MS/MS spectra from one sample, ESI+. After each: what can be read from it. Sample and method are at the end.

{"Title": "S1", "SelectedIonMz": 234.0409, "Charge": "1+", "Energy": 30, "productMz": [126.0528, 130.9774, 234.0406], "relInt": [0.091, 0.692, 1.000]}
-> Tentative composition C6H13NNaO5S+. Retention 461 s.
Structure candidates for C6H13NO5S [M+Na]+, most likely first: C[N+](C)(CCS(=O)(=O)O)CC(=O)[O-] (in silico): 0.15 | other: 0.85
Peak formulas, by exact mass: 126.0528 = C4H9NNaO2+ loss of C2H4O3S | 130.9774 = C2H4NaO3S+ loss of C4H9NO2 | 234.0406 = precursor

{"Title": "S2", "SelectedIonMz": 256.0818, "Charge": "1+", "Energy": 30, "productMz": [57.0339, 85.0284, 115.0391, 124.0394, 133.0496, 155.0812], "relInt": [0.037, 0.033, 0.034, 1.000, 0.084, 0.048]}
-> Likely ribosylnicotinic acid, O=C([O-])c1ccc[n+](C2OC(CO)C(O)C2O)c1 (C11H14NO6, [M]+). Likely class: Organooxygen compounds. Retention 465 s.
Structure candidates for C11H13NO6 [M]+, most likely first: ribosylnicotinic acid, O=C([O-])c1ccc[n+](C2OC(CO)C(O)C2O)c1: 0.83 | other: 0.17
Peak formulas, by exact mass: 124.0394 = C6H6NO2+ from *[n+]1cccc(C(=O)[O-])c1 | 133.0496 = C5H9O4+ from *C1OC(CO)C(O)C1O

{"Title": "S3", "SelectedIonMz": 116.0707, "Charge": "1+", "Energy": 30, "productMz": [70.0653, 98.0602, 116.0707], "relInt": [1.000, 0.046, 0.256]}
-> C5H10NO2+; most likely C5H9NO2 as [M+H]+. No structure assigned. Likely class: Carboxylic acids and derivatives. Retention 467 s.
Structure candidates for C5H9NO2 [M+H]+, most likely first: Proline, O=C(O)C1CCCN1: 0.30 | 2-amino-3-methylbut-3-enoic acid, C=C(C)C(N)C(=O)O: 0.03 | 2-(2-methylaziridin-1-yl)acetic acid, CC1CN1CC(=O)O: 0.03 | other: 0.64
Peak formulas, by exact mass: 70.0653 = C4H8N+ loss of CH2O2 | 98.0602 = C5H8NO+ loss of H2O | 116.0707 = precursor

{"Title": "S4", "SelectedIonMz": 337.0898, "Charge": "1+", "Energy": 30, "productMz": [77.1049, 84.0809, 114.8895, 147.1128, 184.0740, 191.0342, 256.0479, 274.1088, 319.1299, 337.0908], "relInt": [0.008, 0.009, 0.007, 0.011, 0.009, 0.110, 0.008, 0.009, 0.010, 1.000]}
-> Composition C11H22KO9+; not identified further. Another ion of the same compound would help confirm this. Retention 469 s.

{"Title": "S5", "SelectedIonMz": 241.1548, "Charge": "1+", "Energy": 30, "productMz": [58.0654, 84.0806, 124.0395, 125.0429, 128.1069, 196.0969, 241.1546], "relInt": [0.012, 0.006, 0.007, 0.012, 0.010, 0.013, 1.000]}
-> Tentative composition C12H21N2O3+. Retention 458 s.
Peak formulas, by exact mass: 58.0654 = C3H8N+ loss of C9H13NO3 | 84.0806 = C5H10N+ loss of C7H11NO3 | 124.0395 = C6H6NO2+ loss of C6H15NO | 128.1069 = C7H14NO+ loss of C5H7NO2 | 196.0969 = C10H14NO3+ loss of C2H7N | 241.1546 = precursor

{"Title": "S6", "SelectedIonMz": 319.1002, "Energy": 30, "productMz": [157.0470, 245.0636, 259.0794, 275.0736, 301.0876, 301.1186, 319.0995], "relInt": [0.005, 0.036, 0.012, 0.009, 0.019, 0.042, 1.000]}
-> C11H20NaO9+; most likely C11H20O9 as [M+Na]+. No structure assigned. Retention 459 s.
Peak formulas, by exact mass: 157.0470 = C5H10NaO4+ loss of C6H10O5 | 245.0636 = C8H14NaO7+ loss of C3H6O2 | 259.0794 = C9H16NaO7+ loss of C2H4O2 | 275.0736 = C9H16NaO8+ loss of C2H4O | 319.0995 = precursor

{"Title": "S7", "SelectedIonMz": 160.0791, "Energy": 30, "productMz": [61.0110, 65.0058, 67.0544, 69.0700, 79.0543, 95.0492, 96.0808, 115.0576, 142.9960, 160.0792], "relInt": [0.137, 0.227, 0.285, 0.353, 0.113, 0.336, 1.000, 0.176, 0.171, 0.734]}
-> [M+H]+ of C7H13NOS; best candidate, uncertain: 6-methylsulfinylhexanenitrile, C[S+]([O-])CCCCCC#N. Retention 469 s.
Structure candidates for C7H13NOS [M+H]+, most likely first: 6-methylsulfinylhexanenitrile, C[S+]([O-])CCCCCC#N: 0.51 | 6-(methylthio)hexanenitrile oxide, CSCCCCCC#[N+][O-]: 0.07 | other: 0.42
Peak formulas, by exact mass: 61.0110 = C2H5S+ loss of C5H9NO | 65.0058 = CH5OS+ loss of C6H9N | 67.0544 = C5H7+ loss of C2H7NOS | 69.0700 = C5H9+ loss of C2H5NOS | 79.0543 = C6H7+ loss of CH7NOS | 95.0492 = C6H7O+ loss of CH7NS | 96.0808 = C6H10N+ loss of CH4OS | 115.0576 = C6H11S+ loss of CH3NO | 160.0792 = precursor

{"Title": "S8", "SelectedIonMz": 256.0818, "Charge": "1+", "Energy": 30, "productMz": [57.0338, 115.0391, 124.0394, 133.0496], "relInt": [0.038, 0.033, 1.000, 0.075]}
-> Likely ribosylnicotinic acid, O=C([O-])c1ccc[n+](C2OC(CO)C(O)C2O)c1 (C11H14NO6, [M]+). Likely class: Organooxygen compounds. Retention 461 s.
Structure candidates for C11H13NO6 [M]+, most likely first: ribosylnicotinic acid, O=C([O-])c1ccc[n+](C2OC(CO)C(O)C2O)c1: 0.83 | other: 0.17
Peak formulas, by exact mass: 124.0394 = C6H6NO2+ from *[n+]1cccc(C(=O)[O-])c1 | 133.0496 = C5H9O4+ from *C1OC(CO)C(O)C1O

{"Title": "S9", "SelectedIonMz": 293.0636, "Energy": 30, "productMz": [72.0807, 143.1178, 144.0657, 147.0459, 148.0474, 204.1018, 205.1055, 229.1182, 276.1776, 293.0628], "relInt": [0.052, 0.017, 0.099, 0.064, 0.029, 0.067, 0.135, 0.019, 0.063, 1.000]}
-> Tentative composition C9H18KO8+. Another ion of the same compound would help confirm this. Retention 465 s.

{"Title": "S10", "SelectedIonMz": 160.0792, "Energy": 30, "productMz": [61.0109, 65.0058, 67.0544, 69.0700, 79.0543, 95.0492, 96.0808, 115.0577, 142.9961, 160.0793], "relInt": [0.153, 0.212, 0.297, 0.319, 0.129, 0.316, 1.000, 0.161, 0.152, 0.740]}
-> [M+H]+ of C7H13NOS; best candidate, uncertain: 6-methylsulfinylhexanenitrile, C[S+]([O-])CCCCCC#N. Retention 466 s.
Structure candidates for C7H13NOS [M+H]+, most likely first: 6-methylsulfinylhexanenitrile, C[S+]([O-])CCCCCC#N: 0.50 | 6-(methylthio)hexanenitrile oxide, CSCCCCCC#[N+][O-]: 0.07 | other: 0.43
Peak formulas, by exact mass: 61.0109 = C2H5S+ loss of C5H9NO | 65.0058 = CH5OS+ loss of C6H9N | 67.0544 = C5H7+ loss of C2H7NOS | 69.0700 = C5H9+ loss of C2H5NOS | 79.0543 = C6H7+ loss of CH7NOS | 95.0492 = C6H7O+ loss of CH7NS | 96.0808 = C6H10N+ loss of CH4OS | 115.0577 = C6H11S+ loss of CH3NO | 160.0793 = precursor

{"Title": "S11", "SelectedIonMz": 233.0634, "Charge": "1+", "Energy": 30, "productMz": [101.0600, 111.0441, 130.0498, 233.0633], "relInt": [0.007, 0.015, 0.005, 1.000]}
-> C7H14NaO7+; most likely C7H14O7 as [M+Na]+. No structure assigned. Another ion of the same compound would help confirm this. Retention 465 s.
Peak formulas, by exact mass: 101.0600 = C5H9O2+ loss of C2H5NaO5 | 111.0441 = C6H7O2+ loss of CH7NaO5 | 233.0633 = precursor

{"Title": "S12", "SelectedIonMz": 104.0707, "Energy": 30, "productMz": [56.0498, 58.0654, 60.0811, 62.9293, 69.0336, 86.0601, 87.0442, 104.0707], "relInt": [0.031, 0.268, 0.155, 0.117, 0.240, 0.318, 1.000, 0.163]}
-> Composition C4H10NO2+; not identified further. This scan alone may not settle the call. Retention 464 s.
Peak formulas, by exact mass: 58.0654 = C3H8N+ loss of CH2O2 | 60.0811 = C3H10N+ loss of CO2 | 69.0336 = C4H5O+ loss of H2O + NH3 | 86.0601 = C4H8NO+ loss of H2O | 87.0442 = C4H7O2+ loss of NH3 | 104.0707 = precursor

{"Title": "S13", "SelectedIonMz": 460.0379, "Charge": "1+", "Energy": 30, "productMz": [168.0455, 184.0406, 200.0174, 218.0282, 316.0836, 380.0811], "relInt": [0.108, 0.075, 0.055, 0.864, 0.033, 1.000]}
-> Likely Glucoraphanin, C[S+]([O-])CCCCC(=NOS(=O)(=O)O)SC1OC(CO)C(O)C(O)C1O (C12H23NO10S3, [M+Na]+). Likely class: Organooxygen compounds. Retention 458 s.
Structure candidates for C12H23NO10S3 [M+Na]+, most likely first: Glucoraphanin, C[S+]([O-])CCCCC(=NOS(=O)(=O)O)SC1OC(CO)C(O)C(O)C1O: 0.82 | other: 0.18
Peak formulas, by exact mass: 184.0406 = C6H11NNaO2S+ | 380.0811 = C12H23NNaO7S2+ loss of SO3

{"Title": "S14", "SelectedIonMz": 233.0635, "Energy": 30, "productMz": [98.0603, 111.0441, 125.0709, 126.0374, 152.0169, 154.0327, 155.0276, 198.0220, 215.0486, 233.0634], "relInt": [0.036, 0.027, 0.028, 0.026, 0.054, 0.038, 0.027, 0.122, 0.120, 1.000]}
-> Composition C7H14NaO7+; not identified further. Another ion of the same compound would help confirm this. Retention 468 s.

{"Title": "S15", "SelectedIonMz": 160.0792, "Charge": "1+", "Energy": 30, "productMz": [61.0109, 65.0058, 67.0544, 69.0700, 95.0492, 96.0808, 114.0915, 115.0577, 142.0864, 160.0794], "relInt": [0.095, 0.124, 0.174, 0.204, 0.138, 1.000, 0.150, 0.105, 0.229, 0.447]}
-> C7H14NOS+; most likely C7H13NOS as [M+H]+. No structure assigned. The spectrum may be mixed. Retention 462 s.
Structure candidates for C7H13NOS [M+H]+, most likely first: 6-methylsulfinylhexanenitrile, C[S+]([O-])CCCCCC#N: 0.41 | 6-(methylthio)hexanenitrile oxide, CSCCCCCC#[N+][O-]: 0.09 | other: 0.50
Peak formulas, by exact mass: 61.0109 = C2H5S+ loss of C5H9NO | 65.0058 = CH5OS+ loss of C6H9N | 67.0544 = C5H7+ loss of C2H7NOS | 69.0700 = C5H9+ loss of C2H5NOS | 95.0492 = C6H7O+ loss of CH7NS | 96.0808 = C6H10N+ loss of CH4OS | 114.0915 = C6H12NO+ loss of CH2S | 115.0577 = C6H11S+ loss of CH3NO | 160.0794 = precursor

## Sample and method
Species: Arabidopsis thaliana
MS platform: Thermo Q Exactive HF hybrid Orbitrap
Method: HILIC amide, positive mode
Material: plant tissue
Dataset: Arabidopsis Nit1 knockout metabolomics
